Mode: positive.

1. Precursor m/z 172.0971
55.0550:9 C4H7+ loss of C4H7NO3
70.0293:16 C3H4NO+ loss of C5H10O2
72.0450:18 C3H6NO+ loss of C5H8O2
89.0714:14
89.9403:9
126.0914:100 C7H12NO+ loss of CH2O2
130.9664:12
131.9298:12
170.0963:13
172.0967:44 C8H14NO3+ precursor
Which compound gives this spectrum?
Likely formula C8H13NO3 ([M+H]+, ion C8H14NO3+). Confidence 0.80. It comes off at 116 s.

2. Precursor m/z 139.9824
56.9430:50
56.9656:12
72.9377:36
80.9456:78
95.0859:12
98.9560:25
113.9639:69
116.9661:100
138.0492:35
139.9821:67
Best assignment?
Likely inorganic or metal-containing ion. Confidence 0.80. It comes off at 116 s.

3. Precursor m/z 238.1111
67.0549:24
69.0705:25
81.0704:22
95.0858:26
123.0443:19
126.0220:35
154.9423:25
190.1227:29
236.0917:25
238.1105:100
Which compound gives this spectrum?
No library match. No formula scored well. Small ions: 95.0858 C7H11+, 81.0704 C6H9+, 69.0705 C5H9+, 67.0549 C5H7+. It comes off at 117 s.

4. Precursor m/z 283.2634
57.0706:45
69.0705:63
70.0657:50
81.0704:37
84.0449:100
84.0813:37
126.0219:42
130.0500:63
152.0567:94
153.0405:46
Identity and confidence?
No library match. No formula scored well. Small ions: 81.0704 C6H9+, 70.0657 C4H8N+, 69.0705 C5H9+, 57.0706 C4H9+. It comes off at 117 s.

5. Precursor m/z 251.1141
69.0705:8 C5H9+ loss of C6H6N4O3
70.0657:3
79.0549:3
97.0652:9 C6H9O+ loss of C5H6N4O2
118.0863:3
137.0458:100 C5H5N4O+ loss of C6H10O2
138.0499:4
175.0614:3
233.0746:6
251.1137:51 C11H15N4O3+ precursor
Annotation?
Tentative composition C11H15N4O3+. A better scan would help confirm this. Confidence 0.57. It comes off at 117 s.

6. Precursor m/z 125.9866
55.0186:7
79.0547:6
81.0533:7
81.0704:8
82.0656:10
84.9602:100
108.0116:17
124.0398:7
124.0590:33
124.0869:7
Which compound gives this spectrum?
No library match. No formula scored well. It comes off at 118 s.

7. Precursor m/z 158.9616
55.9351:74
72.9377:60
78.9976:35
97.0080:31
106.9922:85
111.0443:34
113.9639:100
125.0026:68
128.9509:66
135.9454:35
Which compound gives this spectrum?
Likely inorganic or metal-containing ion. Confidence 0.80. It comes off at 118 s.

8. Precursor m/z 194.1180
58.0659:25 C3H8N+ loss of C8H8O2
91.0547:29 C7H7+ loss of C4H9NO2
107.0494:20 C7H7O+ loss of C4H9NO
135.0441:97 C8H7O2+ loss of C3H9N
136.9311:33
154.9418:44
170.9141:21
172.9527:32
188.9248:15
194.1176:100 C11H16NO2+ precursor
Which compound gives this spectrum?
Likely formula C11H15NO2 ([M+H]+, ion C11H16NO2+). Confidence 0.84. It comes off at 119 s.

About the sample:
Organism: Mus musculus
Acquired on: Q Exactive
Method: C8 column, positive mode, Q Exactive
Material: heart slices
Extract: methanol-water (1:1)
Latitude and longitude as deposited: 35.19 N, 97.44 W
Title: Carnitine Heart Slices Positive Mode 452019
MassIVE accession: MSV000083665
